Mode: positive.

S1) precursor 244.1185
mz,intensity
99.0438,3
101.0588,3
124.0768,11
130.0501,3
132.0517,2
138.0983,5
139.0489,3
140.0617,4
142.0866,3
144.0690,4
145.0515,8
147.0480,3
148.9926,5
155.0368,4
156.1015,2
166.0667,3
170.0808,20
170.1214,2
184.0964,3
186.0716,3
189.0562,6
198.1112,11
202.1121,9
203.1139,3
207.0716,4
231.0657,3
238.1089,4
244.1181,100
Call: Ion formula C11H18NO5+; adduct and structure open. RT = 4.1 min

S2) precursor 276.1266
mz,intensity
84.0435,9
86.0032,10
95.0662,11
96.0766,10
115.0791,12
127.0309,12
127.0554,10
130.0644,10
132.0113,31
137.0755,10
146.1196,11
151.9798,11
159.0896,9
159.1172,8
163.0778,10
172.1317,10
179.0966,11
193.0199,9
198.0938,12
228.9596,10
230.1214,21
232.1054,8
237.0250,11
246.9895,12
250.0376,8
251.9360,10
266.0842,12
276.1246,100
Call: Tentative composition C12H22NO4S+. A better scan would help confirm this. RT = 4.2 min

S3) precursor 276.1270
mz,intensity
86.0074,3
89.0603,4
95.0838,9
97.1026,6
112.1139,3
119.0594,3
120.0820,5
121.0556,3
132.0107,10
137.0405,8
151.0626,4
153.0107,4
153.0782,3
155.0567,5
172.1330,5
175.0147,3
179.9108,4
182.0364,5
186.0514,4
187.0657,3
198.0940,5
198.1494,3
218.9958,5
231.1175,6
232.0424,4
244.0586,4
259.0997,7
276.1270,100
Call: Tentative composition C12H22NO4S+. A better scan would help confirm this. RT = 4.2 min

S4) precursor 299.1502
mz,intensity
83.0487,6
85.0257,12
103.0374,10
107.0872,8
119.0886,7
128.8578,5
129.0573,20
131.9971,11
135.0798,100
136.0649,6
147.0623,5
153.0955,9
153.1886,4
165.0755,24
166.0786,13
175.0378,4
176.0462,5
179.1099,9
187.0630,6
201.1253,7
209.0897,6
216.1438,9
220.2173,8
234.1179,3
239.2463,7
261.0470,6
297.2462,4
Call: Ion C15H23O6+, likely [M+H]+ of C15H22O6; structure open. A better scan would help confirm this. Confidence 0.91. RT = 4.3 min.
Ranked candidates for C15H22O6 [M+H]+: Cc1ccc(C2OCC(O)C(C(O)C(O)CO)O2)cc1C (0.16) | Cc1ccc(C2OC(CO)C(O)C(C(O)CO)O2)cc1C (0.08) | Cc1ccc(C2OCC(O)C(C(O)C(O)CO)O2)c(C)c1 (0.05) | none of these (0.71)

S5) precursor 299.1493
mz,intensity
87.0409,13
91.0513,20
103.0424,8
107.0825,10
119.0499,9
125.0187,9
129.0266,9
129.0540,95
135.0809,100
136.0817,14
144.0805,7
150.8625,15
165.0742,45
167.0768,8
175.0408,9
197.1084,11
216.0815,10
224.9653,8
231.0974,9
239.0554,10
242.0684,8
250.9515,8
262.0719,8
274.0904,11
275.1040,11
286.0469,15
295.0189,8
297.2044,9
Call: Ion C15H23O6+, likely [M+H]+ of C15H22O6; structure open. A better scan would help confirm this. Confidence 0.91. RT = 4.3 min.
Ranked candidates for C15H22O6 [M+H]+: Cc1ccc(C2OCC(O)C(C(O)C(O)CO)O2)cc1C (0.16) | Cc1ccc(C2OC(CO)C(O)C(C(O)CO)O2)cc1C (0.08) | Cc1ccc(C2OCC(O)C(C(O)C(O)CO)O2)c(C)c1 (0.05) | none of these (0.71)

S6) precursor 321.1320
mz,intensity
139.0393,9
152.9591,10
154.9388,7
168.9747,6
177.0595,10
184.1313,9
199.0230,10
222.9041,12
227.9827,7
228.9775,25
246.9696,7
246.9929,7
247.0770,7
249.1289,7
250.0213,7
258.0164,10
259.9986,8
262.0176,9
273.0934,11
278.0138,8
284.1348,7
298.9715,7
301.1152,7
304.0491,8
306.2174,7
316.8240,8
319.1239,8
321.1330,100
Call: Ion formula C15H22NaO6+; adduct and structure open. This ion alone may not settle the call. RT = 4.3 min

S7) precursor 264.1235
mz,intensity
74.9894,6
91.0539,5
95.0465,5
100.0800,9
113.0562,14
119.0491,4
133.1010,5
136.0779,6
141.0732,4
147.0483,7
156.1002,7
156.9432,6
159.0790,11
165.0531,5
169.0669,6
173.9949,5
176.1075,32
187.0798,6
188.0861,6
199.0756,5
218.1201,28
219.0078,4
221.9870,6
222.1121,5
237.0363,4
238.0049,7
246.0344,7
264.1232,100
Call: Ion formula C14H18NO4+; adduct and structure open. RT = 4.4 min

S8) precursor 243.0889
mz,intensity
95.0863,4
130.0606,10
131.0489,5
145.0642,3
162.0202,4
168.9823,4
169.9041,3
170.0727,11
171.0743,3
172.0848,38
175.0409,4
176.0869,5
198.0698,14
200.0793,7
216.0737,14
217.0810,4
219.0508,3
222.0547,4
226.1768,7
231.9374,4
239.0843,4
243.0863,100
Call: [M+H]+ of C12H10N4O2; best candidate, uncertain: lumichrome, Cc1cc2nc3[nH]c(=O)[nH]c(=O)c3nc2cc1C. RT = 4.4 min

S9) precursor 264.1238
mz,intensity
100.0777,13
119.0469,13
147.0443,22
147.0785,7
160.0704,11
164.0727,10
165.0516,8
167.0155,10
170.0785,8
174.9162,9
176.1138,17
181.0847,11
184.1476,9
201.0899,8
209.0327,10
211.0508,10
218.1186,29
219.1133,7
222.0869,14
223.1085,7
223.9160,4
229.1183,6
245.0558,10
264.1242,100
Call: Tentative composition C14H18NO4+. RT = 4.4 min

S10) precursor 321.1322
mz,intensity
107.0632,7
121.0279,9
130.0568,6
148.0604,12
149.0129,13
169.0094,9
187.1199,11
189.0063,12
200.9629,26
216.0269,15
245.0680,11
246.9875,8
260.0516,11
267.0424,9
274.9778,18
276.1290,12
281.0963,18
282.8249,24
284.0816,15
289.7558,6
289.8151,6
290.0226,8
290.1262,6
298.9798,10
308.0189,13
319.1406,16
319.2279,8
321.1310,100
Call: Tentative composition C15H22NaO6+. This ion alone may not settle the call. Much of the strong signal is not assigned to this ion. RT = 4.4 min

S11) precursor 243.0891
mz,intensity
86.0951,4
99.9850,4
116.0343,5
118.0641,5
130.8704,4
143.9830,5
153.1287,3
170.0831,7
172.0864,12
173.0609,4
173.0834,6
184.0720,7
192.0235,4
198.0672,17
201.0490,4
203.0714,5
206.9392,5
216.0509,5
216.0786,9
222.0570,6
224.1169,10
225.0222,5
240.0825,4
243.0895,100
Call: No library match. No confident formula. Mass differences fit HCN to 216.0786, CH3NO to 198.0672. RT = 4.4 min

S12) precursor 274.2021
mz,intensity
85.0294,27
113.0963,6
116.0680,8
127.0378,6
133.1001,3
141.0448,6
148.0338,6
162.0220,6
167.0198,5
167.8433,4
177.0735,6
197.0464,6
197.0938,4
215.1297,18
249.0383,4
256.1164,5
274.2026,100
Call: Ion formula C14H28NO4+; adduct and structure open. A better scan would help confirm this. RT = 4.5 min

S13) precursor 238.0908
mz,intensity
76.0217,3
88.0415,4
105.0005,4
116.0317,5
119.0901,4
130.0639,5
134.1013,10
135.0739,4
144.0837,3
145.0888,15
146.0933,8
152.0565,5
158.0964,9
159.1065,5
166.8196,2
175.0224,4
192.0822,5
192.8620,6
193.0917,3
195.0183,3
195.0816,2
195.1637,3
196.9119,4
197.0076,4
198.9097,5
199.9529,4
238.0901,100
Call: Tentative composition C12H16NO2S+. A better scan would help confirm this. RT = 4.5 min

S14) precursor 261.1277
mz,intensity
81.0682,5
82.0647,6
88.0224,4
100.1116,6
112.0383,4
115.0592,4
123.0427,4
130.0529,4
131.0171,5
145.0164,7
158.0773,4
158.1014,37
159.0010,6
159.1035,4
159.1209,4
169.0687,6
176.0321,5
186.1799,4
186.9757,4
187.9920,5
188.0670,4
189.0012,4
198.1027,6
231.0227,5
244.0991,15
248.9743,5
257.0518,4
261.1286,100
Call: Tentative composition C11H21N2O3S+. A better scan would help confirm this. RT = 4.5 min

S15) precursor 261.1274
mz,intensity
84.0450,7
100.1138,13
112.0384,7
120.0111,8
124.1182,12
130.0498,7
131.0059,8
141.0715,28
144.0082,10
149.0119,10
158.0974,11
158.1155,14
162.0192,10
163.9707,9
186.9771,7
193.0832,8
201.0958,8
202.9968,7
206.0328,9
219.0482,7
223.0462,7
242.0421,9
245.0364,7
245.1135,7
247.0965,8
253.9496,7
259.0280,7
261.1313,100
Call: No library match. No confident formula. By mass alone: 130.0498 C5H8NO3+, 84.0450 C4H6NO+. Commonly read as 84.0450 (glutamate or glutamine fragment), though other structures fit. RT = 4.5 min

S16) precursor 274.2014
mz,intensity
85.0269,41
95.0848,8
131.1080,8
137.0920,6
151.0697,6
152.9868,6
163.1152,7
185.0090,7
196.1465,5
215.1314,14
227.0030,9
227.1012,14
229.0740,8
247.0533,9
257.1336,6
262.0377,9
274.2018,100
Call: Tentative composition C14H28NO4+. RT = 4.6 min

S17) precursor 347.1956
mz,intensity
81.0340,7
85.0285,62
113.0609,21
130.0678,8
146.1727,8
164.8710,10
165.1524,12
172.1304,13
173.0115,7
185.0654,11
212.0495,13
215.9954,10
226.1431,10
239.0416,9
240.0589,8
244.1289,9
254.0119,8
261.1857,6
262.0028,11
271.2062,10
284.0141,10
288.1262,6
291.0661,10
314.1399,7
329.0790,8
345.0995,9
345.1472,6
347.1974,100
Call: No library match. No confident formula. By mass alone: 113.0609 C6H9O2+, 85.0285 C4H5O2+, 81.0340 C5H5O+. RT = 4.7 min

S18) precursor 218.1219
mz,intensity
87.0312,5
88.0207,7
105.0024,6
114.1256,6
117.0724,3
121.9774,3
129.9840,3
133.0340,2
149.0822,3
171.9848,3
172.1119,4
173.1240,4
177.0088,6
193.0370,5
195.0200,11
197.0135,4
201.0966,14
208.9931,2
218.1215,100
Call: Tentative composition C10H20NO2S+. This spectrum alone may not be enough to confirm it. RT = 4.7 min

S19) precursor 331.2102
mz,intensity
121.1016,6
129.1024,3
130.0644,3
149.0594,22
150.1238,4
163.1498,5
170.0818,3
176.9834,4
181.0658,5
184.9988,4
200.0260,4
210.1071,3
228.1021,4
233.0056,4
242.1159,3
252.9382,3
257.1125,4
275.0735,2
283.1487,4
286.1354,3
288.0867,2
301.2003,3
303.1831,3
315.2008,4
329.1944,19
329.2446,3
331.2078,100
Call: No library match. No confident formula. Mass differences fit CH2O to 301.2003. By mass alone: 121.1016 C9H13+. RT = 4.7 min

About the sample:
Species: Mus musculus
Acquired on: maXis
Study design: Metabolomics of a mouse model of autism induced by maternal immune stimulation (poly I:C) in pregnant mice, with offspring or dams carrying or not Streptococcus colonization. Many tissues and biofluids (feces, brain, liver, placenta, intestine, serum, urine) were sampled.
Run details: material: fetal liver; treatment: poly I:C, Streptococcus
Dataset: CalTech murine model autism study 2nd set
